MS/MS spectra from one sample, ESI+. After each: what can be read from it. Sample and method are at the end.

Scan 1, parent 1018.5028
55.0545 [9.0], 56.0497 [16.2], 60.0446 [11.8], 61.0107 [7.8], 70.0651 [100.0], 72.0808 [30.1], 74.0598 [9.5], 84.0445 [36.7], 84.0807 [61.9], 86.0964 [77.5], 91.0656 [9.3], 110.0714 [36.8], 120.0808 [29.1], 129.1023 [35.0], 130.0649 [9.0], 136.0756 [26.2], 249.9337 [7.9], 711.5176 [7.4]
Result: Fragments with one fitting formula: 136.0756 C8H10NO+, 130.0649 C9H8N+, 129.1023 C6H13N2O+, 120.0808 C8H10N+, 110.0714 C5H8N3+, 86.0964 C5H12N+, 84.0807 C5H10N+, 84.0445 C4H6NO+, 74.0598 C3H8NO+, 72.0808 C4H10N+, 70.0651 C4H8N+, 60.0446 C2H6NO+, 56.0497 C3H6N+, 55.0545 C4H7+. Formula: undetermined. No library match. tR 303 s.

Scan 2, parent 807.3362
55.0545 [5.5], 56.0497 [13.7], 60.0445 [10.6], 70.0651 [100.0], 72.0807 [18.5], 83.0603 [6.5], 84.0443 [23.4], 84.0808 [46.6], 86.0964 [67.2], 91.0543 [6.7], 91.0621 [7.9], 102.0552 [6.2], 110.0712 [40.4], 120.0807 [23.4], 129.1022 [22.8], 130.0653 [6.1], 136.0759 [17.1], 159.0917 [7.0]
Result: Fragments with one fitting formula: 159.0917 C10H11N2+, 136.0759 C8H10NO+, 130.0653 C9H8N+, 129.1022 C6H13N2O+, 120.0807 C8H10N+, 110.0712 C5H8N3+, 102.0552 C4H8NO2+, 91.0543 C7H7+, 86.0964 C5H12N+, 84.0808 C5H10N+, 84.0443 C4H6NO+, 83.0603 C4H7N2+, 72.0807 C4H10N+, 70.0651 C4H8N+, 60.0445 C2H6NO+, 56.0497 C3H6N+, 55.0545 C4H7+. Formula: undetermined. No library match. tR 299 s.

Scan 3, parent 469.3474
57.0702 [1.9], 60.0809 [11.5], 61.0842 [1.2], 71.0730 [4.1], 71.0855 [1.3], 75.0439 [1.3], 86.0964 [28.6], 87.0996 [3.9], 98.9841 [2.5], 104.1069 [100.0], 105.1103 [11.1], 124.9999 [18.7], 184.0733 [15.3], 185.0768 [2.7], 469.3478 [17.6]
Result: Tentatively the lipid LPC O-15:0 (C23H50NO6P, [M+H]+). What was isolated is the M+1 isotope of that ion. tR 447 s.

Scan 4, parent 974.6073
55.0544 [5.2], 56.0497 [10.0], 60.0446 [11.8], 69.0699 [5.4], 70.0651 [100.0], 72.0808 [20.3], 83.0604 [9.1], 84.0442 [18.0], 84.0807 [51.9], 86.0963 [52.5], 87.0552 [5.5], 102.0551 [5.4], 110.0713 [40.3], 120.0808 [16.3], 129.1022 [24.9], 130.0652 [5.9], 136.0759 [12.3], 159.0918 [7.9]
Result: Fragments with one fitting formula: 159.0918 C10H11N2+, 136.0759 C8H10NO+, 130.0652 C9H8N+, 129.1022 C6H13N2O+, 120.0808 C8H10N+, 110.0713 C5H8N3+, 102.0551 C4H8NO2+, 87.0552 C3H7N2O+, 86.0963 C5H12N+, 84.0807 C5H10N+, 84.0442 C4H6NO+, 83.0604 C4H7N2+, 72.0808 C4H10N+, 70.0651 C4H8N+, 69.0699 C5H9+, 60.0446 C2H6NO+, 56.0497 C3H6N+, 55.0544 C4H7+. Formula: undetermined. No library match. tR 306 s.

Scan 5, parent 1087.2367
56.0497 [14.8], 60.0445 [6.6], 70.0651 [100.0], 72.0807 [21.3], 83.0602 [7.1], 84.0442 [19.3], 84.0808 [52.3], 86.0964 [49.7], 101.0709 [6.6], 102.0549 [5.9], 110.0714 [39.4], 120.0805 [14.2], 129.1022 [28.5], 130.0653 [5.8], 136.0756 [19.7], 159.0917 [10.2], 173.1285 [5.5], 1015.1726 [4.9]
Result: Fragments with one fitting formula: 173.1285 C8H17N2O2+, 159.0917 C10H11N2+, 136.0756 C8H10NO+, 130.0653 C9H8N+, 129.1022 C6H13N2O+, 120.0805 C8H10N+, 110.0714 C5H8N3+, 102.0549 C4H8NO2+, 101.0709 C4H9N2O+, 86.0964 C5H12N+, 84.0808 C5H10N+, 84.0442 C4H6NO+, 83.0602 C4H7N2+, 72.0807 C4H10N+, 70.0651 C4H8N+, 60.0445 C2H6NO+, 56.0497 C3H6N+. Formula: undetermined. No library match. tR 304 s.

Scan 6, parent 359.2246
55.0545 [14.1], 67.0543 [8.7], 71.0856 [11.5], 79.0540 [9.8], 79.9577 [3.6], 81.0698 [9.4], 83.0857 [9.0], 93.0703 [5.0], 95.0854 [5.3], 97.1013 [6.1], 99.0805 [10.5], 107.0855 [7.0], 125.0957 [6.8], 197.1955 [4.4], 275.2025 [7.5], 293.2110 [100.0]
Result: Ranked ion formulas (unconfirmed): C19H35O4S+ (score 0.57, explains 87%). Top candidate: [M+H]+ of C19H34O4S. If C19H35O4S+: peaks explained: 293.2110 C18H29O3+, 125.0957 C8H13O+, 107.0855 C8H11+, 99.0805 C6H11O+, 97.1013 C7H13+, 95.0854 C7H11+, 93.0703 C7H9+, 83.0857 C6H11+, 81.0698 C6H9+, 79.0540 C6H7+, 71.0856 C5H11+, 67.0543 C5H7+, 55.0545 C4H7+. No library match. tR 397 s.

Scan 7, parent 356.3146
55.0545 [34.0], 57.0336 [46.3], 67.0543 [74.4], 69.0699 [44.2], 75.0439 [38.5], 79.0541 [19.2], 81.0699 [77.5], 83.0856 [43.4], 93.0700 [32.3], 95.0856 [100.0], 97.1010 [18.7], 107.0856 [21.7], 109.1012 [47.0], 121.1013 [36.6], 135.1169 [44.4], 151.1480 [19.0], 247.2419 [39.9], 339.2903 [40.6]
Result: Likely formula C21H38O3 ([M+NH4]+, ion C21H42NO3+). tR 469 s.
Peaks:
- 55.0545 C4H7+
- 57.0336 C3H5O+
- 67.0543 C5H7+
- 69.0699 C5H9+
- 75.0439 C3H7O2+
- 79.0541 C6H7+
- 81.0699 C6H9+
- 83.0856 C6H11+
- 93.0700 C7H9+
- 95.0856 C7H11+
- 97.1010 C7H13+
- 107.0856 C8H11+
- 109.1012 C8H13+
- 121.1013 C9H13+
- 135.1169 C10H15+
- 151.1480 C11H19+
- 247.2419 C18H31+
- 339.2903 C21H39O3+

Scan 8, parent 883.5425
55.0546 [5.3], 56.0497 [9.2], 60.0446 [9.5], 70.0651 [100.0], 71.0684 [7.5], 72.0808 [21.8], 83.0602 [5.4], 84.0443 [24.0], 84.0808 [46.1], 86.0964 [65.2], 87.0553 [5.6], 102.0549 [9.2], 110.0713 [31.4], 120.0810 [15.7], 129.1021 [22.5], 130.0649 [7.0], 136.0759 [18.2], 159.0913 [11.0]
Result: Fragments with one fitting formula: 159.0913 C10H11N2+, 136.0759 C8H10NO+, 130.0649 C9H8N+, 129.1021 C6H13N2O+, 120.0810 C8H10N+, 110.0713 C5H8N3+, 102.0549 C4H8NO2+, 87.0553 C3H7N2O+, 86.0964 C5H12N+, 84.0808 C5H10N+, 84.0443 C4H6NO+, 83.0602 C4H7N2+, 72.0808 C4H10N+, 70.0651 C4H8N+, 60.0446 C2H6NO+, 56.0497 C3H6N+, 55.0546 C4H7+. Formula: undetermined. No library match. tR 322 s.

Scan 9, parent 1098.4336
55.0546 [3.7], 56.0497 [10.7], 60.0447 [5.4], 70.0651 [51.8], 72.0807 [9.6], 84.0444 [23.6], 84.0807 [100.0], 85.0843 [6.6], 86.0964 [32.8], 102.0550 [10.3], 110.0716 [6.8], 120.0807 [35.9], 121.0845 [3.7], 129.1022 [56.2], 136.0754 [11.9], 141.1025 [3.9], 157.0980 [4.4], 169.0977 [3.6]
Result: Fragments with one fitting formula: 136.0754 C8H10NO+, 129.1022 C6H13N2O+, 120.0807 C8H10N+, 110.0716 C5H8N3+, 102.0550 C4H8NO2+, 86.0964 C5H12N+, 84.0807 C5H10N+, 84.0444 C4H6NO+, 72.0807 C4H10N+, 70.0651 C4H8N+, 60.0447 C2H6NO+, 56.0497 C3H6N+. Formula: undetermined. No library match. tR 304 s.

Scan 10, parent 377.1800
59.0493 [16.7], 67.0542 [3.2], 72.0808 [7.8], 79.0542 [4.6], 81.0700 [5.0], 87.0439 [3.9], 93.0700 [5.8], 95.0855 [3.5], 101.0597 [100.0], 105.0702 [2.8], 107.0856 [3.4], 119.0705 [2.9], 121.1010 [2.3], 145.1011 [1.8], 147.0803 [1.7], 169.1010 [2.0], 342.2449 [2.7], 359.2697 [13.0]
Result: Ranked ion formulas (unconfirmed): C17H29O9+ (score 0.76, explains 83%). If C17H29O9+: fragments: 101.0597 C5H9O2+, 93.0700 C7H9+, 81.0700 C6H9+, 79.0542 C6H7+, 59.0493 C3H7O+. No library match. tR 317 s.

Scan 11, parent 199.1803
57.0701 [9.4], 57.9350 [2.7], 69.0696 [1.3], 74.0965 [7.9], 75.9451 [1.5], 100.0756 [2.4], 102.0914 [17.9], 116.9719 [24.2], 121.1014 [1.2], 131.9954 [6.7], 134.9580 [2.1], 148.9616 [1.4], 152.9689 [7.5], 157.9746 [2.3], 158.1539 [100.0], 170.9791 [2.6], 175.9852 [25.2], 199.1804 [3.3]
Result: Composition C11H23N2O+; not identified further. A better scan would help confirm this. tR 362 s.
Peaks:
- 57.0701 C4H9+
- 74.0965 C4H12N+
- 102.0914 C5H12NO+
- 158.1539 C9H20NO+
- 199.1804 precursor

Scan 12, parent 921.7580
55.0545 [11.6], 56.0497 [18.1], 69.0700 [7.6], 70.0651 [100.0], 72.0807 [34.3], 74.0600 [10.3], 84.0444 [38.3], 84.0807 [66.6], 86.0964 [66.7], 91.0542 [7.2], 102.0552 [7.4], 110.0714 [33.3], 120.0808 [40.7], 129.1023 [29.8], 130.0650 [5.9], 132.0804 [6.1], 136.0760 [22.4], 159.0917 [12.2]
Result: Fragments with one fitting formula: 159.0917 C10H11N2+, 136.0760 C8H10NO+, 132.0804 C9H10N+, 130.0650 C9H8N+, 129.1023 C6H13N2O+, 120.0808 C8H10N+, 110.0714 C5H8N3+, 102.0552 C4H8NO2+, 91.0542 C7H7+, 86.0964 C5H12N+, 84.0807 C5H10N+, 84.0444 C4H6NO+, 74.0600 C3H8NO+, 72.0807 C4H10N+, 70.0651 C4H8N+, 69.0700 C5H9+, 56.0497 C3H6N+, 55.0545 C4H7+. Formula: undetermined. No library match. tR 301 s.

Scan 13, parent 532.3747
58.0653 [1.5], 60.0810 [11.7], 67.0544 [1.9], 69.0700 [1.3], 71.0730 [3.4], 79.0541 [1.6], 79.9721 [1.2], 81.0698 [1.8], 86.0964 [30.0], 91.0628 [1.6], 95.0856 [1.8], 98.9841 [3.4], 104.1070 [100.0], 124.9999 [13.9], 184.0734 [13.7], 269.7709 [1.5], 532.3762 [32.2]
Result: Tentatively the lipid LPC O-20:3 (C28H54NO6P, [M+H]+). tR 462 s.
Peaks:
- 60.0810 C3H10N+
- 86.0964 C5H12N+
- 104.1070 C5H14NO+
- 124.9999 C2H6O4P+
- 184.0734 C5H15NO4P+
- 532.3762 precursor

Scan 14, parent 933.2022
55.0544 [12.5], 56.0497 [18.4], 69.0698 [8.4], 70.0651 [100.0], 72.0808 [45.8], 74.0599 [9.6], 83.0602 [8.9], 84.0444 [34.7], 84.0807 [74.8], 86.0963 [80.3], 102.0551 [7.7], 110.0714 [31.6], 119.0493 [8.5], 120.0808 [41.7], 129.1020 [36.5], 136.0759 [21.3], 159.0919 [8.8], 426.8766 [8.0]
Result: Fragments with one fitting formula: 159.0919 C10H11N2+, 136.0759 C8H10NO+, 129.1020 C6H13N2O+, 120.0808 C8H10N+, 110.0714 C5H8N3+, 102.0551 C4H8NO2+, 86.0963 C5H12N+, 84.0807 C5H10N+, 84.0444 C4H6NO+, 83.0602 C4H7N2+, 74.0599 C3H8NO+, 72.0808 C4H10N+, 70.0651 C4H8N+, 69.0698 C5H9+, 56.0497 C3H6N+, 55.0544 C4H7+. Formula: undetermined. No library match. tR 312 s.

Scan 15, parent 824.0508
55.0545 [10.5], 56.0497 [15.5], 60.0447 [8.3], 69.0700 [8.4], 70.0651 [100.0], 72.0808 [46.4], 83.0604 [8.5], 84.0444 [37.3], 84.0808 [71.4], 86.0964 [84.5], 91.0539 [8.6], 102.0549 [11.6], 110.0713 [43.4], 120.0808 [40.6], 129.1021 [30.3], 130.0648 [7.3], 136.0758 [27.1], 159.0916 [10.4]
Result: Fragments with one fitting formula: 159.0916 C10H11N2+, 136.0758 C8H10NO+, 130.0648 C9H8N+, 129.1021 C6H13N2O+, 120.0808 C8H10N+, 110.0713 C5H8N3+, 102.0549 C4H8NO2+, 91.0539 C7H7+, 86.0964 C5H12N+, 84.0808 C5H10N+, 84.0444 C4H6NO+, 83.0604 C4H7N2+, 72.0808 C4H10N+, 70.0651 C4H8N+, 69.0700 C5H9+, 60.0447 C2H6NO+, 56.0497 C3H6N+, 55.0545 C4H7+. Formula: undetermined. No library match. tR 300 s.

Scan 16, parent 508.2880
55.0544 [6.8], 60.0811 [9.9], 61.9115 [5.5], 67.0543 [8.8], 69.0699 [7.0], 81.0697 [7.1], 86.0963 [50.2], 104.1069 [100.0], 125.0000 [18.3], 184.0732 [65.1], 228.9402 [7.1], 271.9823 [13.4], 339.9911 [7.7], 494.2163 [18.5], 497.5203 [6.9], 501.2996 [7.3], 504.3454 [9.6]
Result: Fragments with one fitting formula: 104.1069 C5H14NO+, 86.0963 C5H12N+, 81.0697 C6H9+, 69.0699 C5H9+, 67.0543 C5H7+, 60.0811 C3H10N+, 55.0544 C4H7+. Ranked ion formulas (unconfirmed): C25H43NNaO8+ (score 0.39, explains 70%). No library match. tR 466 s.

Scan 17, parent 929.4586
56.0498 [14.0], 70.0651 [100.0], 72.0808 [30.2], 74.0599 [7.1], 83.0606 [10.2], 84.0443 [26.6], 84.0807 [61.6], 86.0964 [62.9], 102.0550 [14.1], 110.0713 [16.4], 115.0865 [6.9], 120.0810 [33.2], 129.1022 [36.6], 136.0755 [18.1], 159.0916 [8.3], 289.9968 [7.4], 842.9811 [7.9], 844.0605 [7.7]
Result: Fragments with one fitting formula: 159.0916 C10H11N2+, 136.0755 C8H10NO+, 129.1022 C6H13N2O+, 120.0810 C8H10N+, 115.0865 C5H11N2O+, 110.0713 C5H8N3+, 102.0550 C4H8NO2+, 86.0964 C5H12N+, 84.0807 C5H10N+, 84.0443 C4H6NO+, 83.0606 C4H7N2+, 74.0599 C3H8NO+, 72.0808 C4H10N+, 70.0651 C4H8N+, 56.0498 C3H6N+. Formula: undetermined. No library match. tR 317 s.

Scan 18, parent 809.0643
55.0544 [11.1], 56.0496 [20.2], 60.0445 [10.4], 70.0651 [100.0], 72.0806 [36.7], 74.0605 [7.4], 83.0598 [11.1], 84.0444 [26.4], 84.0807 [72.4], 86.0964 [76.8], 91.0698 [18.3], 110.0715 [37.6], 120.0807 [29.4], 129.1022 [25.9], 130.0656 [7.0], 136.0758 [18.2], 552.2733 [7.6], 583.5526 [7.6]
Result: Fragments with one fitting formula: 136.0758 C8H10NO+, 130.0656 C9H8N+, 129.1022 C6H13N2O+, 120.0807 C8H10N+, 110.0715 C5H8N3+, 86.0964 C5H12N+, 84.0807 C5H10N+, 84.0444 C4H6NO+, 83.0598 C4H7N2+, 74.0605 C3H8NO+, 72.0806 C4H10N+, 70.0651 C4H8N+, 60.0445 C2H6NO+, 56.0496 C3H6N+, 55.0544 C4H7+. Formula: undetermined. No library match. tR 308 s.

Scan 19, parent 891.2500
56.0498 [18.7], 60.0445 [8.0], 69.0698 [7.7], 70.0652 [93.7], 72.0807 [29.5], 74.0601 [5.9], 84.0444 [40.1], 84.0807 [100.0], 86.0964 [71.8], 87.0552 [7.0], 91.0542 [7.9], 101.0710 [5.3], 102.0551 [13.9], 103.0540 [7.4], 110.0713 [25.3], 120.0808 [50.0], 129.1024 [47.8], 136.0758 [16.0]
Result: Fragments with one fitting formula: 136.0758 C8H10NO+, 129.1024 C6H13N2O+, 120.0808 C8H10N+, 110.0713 C5H8N3+, 103.0540 C8H7+, 102.0551 C4H8NO2+, 101.0710 C4H9N2O+, 91.0542 C7H7+, 87.0552 C3H7N2O+, 86.0964 C5H12N+, 84.0807 C5H10N+, 84.0444 C4H6NO+, 74.0601 C3H8NO+, 72.0807 C4H10N+, 70.0652 C4H8N+, 69.0698 C5H9+, 60.0445 C2H6NO+, 56.0498 C3H6N+. Formula: undetermined. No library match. tR 309 s.

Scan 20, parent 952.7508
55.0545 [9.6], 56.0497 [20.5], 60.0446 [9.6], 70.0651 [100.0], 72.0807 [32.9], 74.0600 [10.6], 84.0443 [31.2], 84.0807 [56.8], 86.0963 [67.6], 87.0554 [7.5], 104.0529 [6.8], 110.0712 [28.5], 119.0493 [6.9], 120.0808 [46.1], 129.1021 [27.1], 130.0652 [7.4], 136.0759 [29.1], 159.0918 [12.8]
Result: Fragments with one fitting formula: 159.0918 C10H11N2+, 136.0759 C8H10NO+, 130.0652 C9H8N+, 129.1021 C6H13N2O+, 120.0808 C8H10N+, 110.0712 C5H8N3+, 87.0554 C3H7N2O+, 86.0963 C5H12N+, 84.0807 C5H10N+, 84.0443 C4H6NO+, 74.0600 C3H8NO+, 72.0807 C4H10N+, 70.0651 C4H8N+, 60.0446 C2H6NO+, 56.0497 C3H6N+, 55.0545 C4H7+. Formula: undetermined. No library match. tR 299 s.

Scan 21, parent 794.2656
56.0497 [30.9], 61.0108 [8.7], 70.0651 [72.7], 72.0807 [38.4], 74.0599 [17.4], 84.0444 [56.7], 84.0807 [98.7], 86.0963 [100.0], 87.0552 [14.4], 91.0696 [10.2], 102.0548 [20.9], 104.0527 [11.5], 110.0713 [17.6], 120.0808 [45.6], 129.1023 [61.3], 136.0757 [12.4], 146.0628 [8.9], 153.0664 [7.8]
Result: Fragments with one fitting formula: 136.0757 C8H10NO+, 129.1023 C6H13N2O+, 120.0808 C8H10N+, 110.0713 C5H8N3+, 102.0548 C4H8NO2+, 87.0552 C3H7N2O+, 86.0963 C5H12N+, 84.0807 C5H10N+, 84.0444 C4H6NO+, 74.0599 C3H8NO+, 72.0807 C4H10N+, 70.0651 C4H8N+, 56.0497 C3H6N+. Formula: undetermined. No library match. tR 307 s.

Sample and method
Organism or sample type: Mus musculus
Mass spectrometer: Q Exactive
Run details: material: cecum; extract: 70% methanol
Project: BAAT knockout mouse metabolome
Accession: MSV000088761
